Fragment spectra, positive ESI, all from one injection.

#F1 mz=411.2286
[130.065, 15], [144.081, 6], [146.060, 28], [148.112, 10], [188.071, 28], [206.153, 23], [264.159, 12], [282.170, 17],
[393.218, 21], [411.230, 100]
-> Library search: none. Tentative formulas, best first: C24H31N2O4+, score 0.77. Top candidate: [M+H]+ of C24H30N2O4. Precursor loses H2O to 393.218. By mass alone: 148.112 C10H14N+, 144.081 C10H10N+, 130.065 C9H8N+. Commonly read as 130.065 (indole methylene), though other structures fit. Elutes at 189 s.

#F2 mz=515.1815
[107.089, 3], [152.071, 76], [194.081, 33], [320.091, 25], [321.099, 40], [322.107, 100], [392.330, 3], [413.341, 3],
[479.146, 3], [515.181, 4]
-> Ion C29H27N2O7+, likely [M]+ of C29H27N2O7; structure open. Elutes at 190 s.

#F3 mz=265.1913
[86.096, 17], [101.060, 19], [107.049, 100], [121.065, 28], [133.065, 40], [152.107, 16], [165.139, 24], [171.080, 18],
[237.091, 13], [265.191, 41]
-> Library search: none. Tentative formulas, best first: C15H25N2O2+, score 0.24. By mass alone: 165.139 C10H17N2+, 121.065 C8H9O+, 107.049 C7H7O+, 101.060 C5H9O2+, 86.096 C5H12N+. Commonly read as 86.096 (leucine or isoleucine immonium), though other structures fit. Elutes at 191 s.

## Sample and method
Source given for the study: environmental samples
Acquired on: Q Exactive
Study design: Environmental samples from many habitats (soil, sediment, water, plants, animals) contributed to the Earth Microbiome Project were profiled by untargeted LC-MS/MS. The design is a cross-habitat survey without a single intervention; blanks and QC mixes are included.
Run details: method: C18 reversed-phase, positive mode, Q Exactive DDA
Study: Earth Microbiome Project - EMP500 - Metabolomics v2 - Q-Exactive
